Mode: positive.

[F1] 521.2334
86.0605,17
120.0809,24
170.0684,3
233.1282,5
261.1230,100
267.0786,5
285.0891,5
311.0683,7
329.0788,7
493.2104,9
Possibly a dimer of the ion at 261.1230. Low-mass fragments fit 120.0809 C8H10N+, 86.0605 C4H8NO+. Possible markers: 120.0809 (phenylalanine immonium). Elutes at 200 s.

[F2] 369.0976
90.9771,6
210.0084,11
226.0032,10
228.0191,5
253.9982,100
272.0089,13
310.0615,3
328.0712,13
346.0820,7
Unknown. Elutes at 204 s.

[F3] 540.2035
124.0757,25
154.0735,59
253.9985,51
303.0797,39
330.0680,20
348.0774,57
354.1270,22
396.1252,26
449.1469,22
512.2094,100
Losses from the precursor: CO to 512.2094. Elutes at 206 s.

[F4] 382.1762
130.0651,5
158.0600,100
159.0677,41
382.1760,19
Ion C21H24N3O4+, likely [M+H]+ of C21H23N3O4; structure open. (p = 0.83). Elutes at 210 s.
Structure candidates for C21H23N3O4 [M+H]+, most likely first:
  12% COc1ccc(C(=O)NCCNC(=O)c2cn(C)c3ccccc23)cc1OC
  88% other

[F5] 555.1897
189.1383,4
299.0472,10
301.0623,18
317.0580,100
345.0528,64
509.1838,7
Formula candidates: C29H32ClN2O7+ (87% of fragment height). Elutes at 215 s.

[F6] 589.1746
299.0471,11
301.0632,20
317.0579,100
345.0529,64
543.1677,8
No annotation. Elutes at 216 s.

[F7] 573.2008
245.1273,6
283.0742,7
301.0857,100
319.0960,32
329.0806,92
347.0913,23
Formula candidates: C35H29N2O6+ (92% of fragment height); C27H33N4O8S+ (94% of fragment height). Elutes at 217 s.

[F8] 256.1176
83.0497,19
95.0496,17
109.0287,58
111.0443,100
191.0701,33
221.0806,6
Tentatively OCc1ccc(COCc2ccc(CO)o2)o1 (C12H14O5, [M+NH4]+). (p = 0.69). Elutes at 218 s.
Structure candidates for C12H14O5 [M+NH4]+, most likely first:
  69% OCc1ccc(COCc2ccc(CO)o2)o1
  31% other

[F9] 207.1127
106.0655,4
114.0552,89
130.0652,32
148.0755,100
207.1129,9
Tentatively N-Acetylkynuramine, CC(=O)NCCC(=O)c1ccccc1N (C11H14N2O2, [M+H]+). (p = 0.66). Elutes at 219 s.
Structure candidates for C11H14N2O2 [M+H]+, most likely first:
  66% N-Acetylkynuramine, CC(=O)NCCC(=O)c1ccccc1N
  34% other

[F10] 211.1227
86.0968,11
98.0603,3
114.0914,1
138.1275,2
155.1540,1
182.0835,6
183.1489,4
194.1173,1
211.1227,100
Ion C14H15N2+, likely [M+H]+ of C14H14N2; structure open. Elutes at 219 s.

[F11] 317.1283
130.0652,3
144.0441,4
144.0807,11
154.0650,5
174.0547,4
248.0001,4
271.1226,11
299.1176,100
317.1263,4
Losses from the precursor: H2O to 299.1176, CH2O2 to 271.1226. Ion C20H17N2O2+, likely [M+H]+ of C20H16N2O2; structure open. (p = 0.74). Elutes at 219 s.

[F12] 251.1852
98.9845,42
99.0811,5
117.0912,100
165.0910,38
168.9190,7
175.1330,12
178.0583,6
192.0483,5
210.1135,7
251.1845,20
Ion C12H27O5+, likely [M+H]+ of C12H26O5; structure open. Likely class: Organooxygen compounds. A better scan would help confirm this. (p = 0.92). Elutes at 220 s.
Structure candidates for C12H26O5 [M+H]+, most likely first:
  26% CC(O)COCC(C)OC(C)COCC(C)O
  16% Tetrapropylene glycol, CC(O)COC(C)COC(C)COC(C)CO
  15% CC(O)COC(C)COCC(C)OCC(C)O
  8% 1-[2-[2-(2-hydroxypropoxy)propoxy]propoxy]propan-2-ol, CC(O)COCC(C)OCC(C)OCC(C)O
  8% 3-[3-[3-(3-hydroxypropoxy)propoxy]propoxy]propan-1-ol, OCCCOCCCOCCCOCCCO
  27% other

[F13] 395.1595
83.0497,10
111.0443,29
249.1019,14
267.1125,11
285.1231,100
Losses from the precursor: C6H10O4 to 249.1019. Low-mass fragments fit 111.0443 C6H7O2+, 83.0497 C5H7O+. Formula candidates: C22H23N2O5+ (90% of fragment height). The first would be C22H22N2O5 as [M+H]+. Elutes at 221 s.

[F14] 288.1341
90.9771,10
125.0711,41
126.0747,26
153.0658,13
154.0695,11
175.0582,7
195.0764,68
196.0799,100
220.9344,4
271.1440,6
Ion formula C15H18N3O3+; adduct and structure open. A better scan would help confirm this. Some main peaks are unassigned, so the spectrum may be mixed. Elutes at 221 s.

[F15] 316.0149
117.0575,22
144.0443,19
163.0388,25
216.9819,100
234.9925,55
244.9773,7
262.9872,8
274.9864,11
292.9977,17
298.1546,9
Reads as calcium adduct ion (CaC10H13N2O5Cl+). (p = 0.54). Elutes at 222 s.

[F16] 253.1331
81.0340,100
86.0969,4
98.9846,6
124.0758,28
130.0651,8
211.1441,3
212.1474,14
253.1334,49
Assigned ions: 130.0651 C9H8N+, 124.0758 C7H10NO+, 81.0340 C5H5O+. Ion C16H17N2O+, likely [M+H]+ of C16H16N2O; structure open. (p = 0.74). Elutes at 224 s.

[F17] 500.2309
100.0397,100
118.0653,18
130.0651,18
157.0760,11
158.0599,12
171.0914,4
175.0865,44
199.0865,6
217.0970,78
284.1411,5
Low-mass fragments fit 130.0651 C9H8N+, 118.0653 C8H8N+, 100.0397 C4H6NO2+. Possible markers: 130.0651 (indole methylene). Elutes at 228 s.

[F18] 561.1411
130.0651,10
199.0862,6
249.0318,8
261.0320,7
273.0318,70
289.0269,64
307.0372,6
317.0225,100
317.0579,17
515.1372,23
Losses from the precursor: CH2O2 to 515.1372. Low-mass fragments fit 130.0651 C9H8N+. Formula candidates: C19H33N2O13S2+ (98% of fragment height). Elutes at 228 s.

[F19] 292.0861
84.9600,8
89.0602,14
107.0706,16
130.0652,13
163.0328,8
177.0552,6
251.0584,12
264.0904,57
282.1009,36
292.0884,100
Reads as metal adduct ion. (p = 0.52). Elutes at 234 s.

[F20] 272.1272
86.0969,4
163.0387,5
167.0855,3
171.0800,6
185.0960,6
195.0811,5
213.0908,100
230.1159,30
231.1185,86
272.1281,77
Losses from the precursor: C2H2O to 230.1159. Ion formula C16H18NO3+; adduct and structure open. A better scan would help confirm this. Elutes at 235 s.

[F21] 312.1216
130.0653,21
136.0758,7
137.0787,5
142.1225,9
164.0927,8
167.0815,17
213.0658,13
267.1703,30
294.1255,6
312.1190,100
Low-mass fragments fit 130.0653 C9H8N+. Possible markers: 130.0653 (indole methylene). Elutes at 237 s.

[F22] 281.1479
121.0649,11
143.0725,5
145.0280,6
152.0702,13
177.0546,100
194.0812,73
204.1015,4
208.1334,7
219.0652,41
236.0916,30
Formula candidates: C14H21N2O4+ (76% of fragment height). Elutes at 237 s.

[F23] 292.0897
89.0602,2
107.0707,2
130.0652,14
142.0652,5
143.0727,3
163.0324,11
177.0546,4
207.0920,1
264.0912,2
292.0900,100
Assigned ions: 163.0324 C8H7N2S+, 130.0652 C9H8N+. Ion C17H14N3S+, likely [M+H]+ of C17H13N3S; structure open. (p = 0.75). Elutes at 238 s.

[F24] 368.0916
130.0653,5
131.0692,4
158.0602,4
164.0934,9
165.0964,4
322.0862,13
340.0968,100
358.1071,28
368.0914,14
Losses from the precursor: CO to 340.0968, CH2O2 to 322.0862. Elutes at 239 s.

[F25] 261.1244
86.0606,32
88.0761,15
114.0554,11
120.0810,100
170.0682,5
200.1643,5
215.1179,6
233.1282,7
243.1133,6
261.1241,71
Assigned ions: 120.0810 C8H10N+, 114.0554 C5H8NO2+, 88.0761 C4H10NO+, 86.0606 C4H8NO+. [M+H]+ of C14H16N2O3; probably cyclo(-L-Phe-D-6-Hyp), O=C1C(Cc2ccccc2)N=C(O)C2(O)CCCN12 or a near isomer. Likely class: Carboxylic acids and derivatives. (p = 0.71). Elutes at 240 s.
Structure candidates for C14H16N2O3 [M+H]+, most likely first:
  30% cyclo(Phe-4-Hyp), O=C1C(Cc2ccccc2)N=C(O)C2CC(O)CN12
  22% cyclo(-L-Phe-D-6-Hyp), O=C1C(Cc2ccccc2)N=C(O)C2(O)CCCN12
  8% O=C1NC(Cc2ccccc2)C(=O)N2CCC(O)C12
  6% 3S-hydroxylcyclo(S-Pro-S-Phe), O=C1NC(Cc2ccccc2)C(=O)N2C(O)CCC12
  34% other

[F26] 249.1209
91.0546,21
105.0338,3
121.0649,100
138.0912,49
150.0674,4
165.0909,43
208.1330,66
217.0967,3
[M+Na]+ of C11H18N2O3; a weak lead is cyclo(L-Leu-L-4-Hyp), CC(C)CC1NC(=O)C2CC(O)CN2C1=O or something close to it. Likely class: Carboxylic acids and derivatives. Another ion of the same compound would help confirm this. (p = 0.50). Elutes at 240 s.

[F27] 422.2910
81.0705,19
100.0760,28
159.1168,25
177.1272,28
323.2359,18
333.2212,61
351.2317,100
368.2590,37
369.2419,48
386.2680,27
Losses from the precursor: 3 H2O to 368.2590. Assigned ions: 369.2419 C24H33O3+, 351.2317 C24H31O2+, 333.2212 C24H29O+. Ion C24H40NO5+, likely [M+H]+ of C24H39NO5; structure open. Likely class: Steroids and steroid derivatives. (p = 0.87). Elutes at 242 s.

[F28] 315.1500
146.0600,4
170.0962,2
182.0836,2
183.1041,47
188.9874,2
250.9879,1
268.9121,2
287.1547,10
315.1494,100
Losses from the precursor: CO to 287.1547. Low-mass fragments fit 170.0962 C12H12N+. Formula candidates: C21H19N2O+ (69% of fragment height); C18H20FN2O2+ (66% of fragment height). Elutes at 243 s.

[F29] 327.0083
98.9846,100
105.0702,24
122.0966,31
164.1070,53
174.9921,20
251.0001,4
Low-mass fragments fit 122.0966 C8H12N+, 105.0702 C8H9+. Elutes at 243 s.

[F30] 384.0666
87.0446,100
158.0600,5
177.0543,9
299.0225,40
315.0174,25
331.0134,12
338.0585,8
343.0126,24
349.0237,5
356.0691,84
Low-mass fragments fit 87.0446 C4H7O2+. Elutes at 244 s.

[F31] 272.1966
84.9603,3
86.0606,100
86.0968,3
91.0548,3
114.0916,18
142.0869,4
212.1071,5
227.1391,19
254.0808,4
Losses from the precursor: C2H7N to 227.1391. Low-mass fragments fit 114.0916 C6H12NO+, 86.0606 C4H8NO+. Formula candidates: C13H26N3O3+ (68% of fragment height). Elutes at 244 s.

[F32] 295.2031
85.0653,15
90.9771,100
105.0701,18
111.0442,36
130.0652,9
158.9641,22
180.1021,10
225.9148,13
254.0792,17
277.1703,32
Low-mass fragments fit 105.0701 C8H9+, 85.0653 C5H9O+. Elutes at 245 s.

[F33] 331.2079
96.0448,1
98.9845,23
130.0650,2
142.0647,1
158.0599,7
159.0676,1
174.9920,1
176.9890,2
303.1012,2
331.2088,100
Ion C15H32NaO6+, likely [M+Na]+ of C15H32O6; structure open. Another ion of the same compound would help confirm this. (p = 0.86). Elutes at 248 s.

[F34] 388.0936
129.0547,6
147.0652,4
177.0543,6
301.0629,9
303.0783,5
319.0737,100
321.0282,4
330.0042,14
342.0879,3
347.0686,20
Formula candidates: C24H15NNaO3+ (79% of fragment height); C21H14N3O5+ (78% of fragment height). Elutes at 249 s.

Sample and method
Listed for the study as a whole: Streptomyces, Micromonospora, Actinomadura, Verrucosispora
Instrument: Q Exactive
Material: bacterial culture crude extract
Extract: ethyl acetate
Medium: medium A1
Method: Q Exactive, C18, positive mode
Time: 7 days
Strain: PTE-012
Dataset: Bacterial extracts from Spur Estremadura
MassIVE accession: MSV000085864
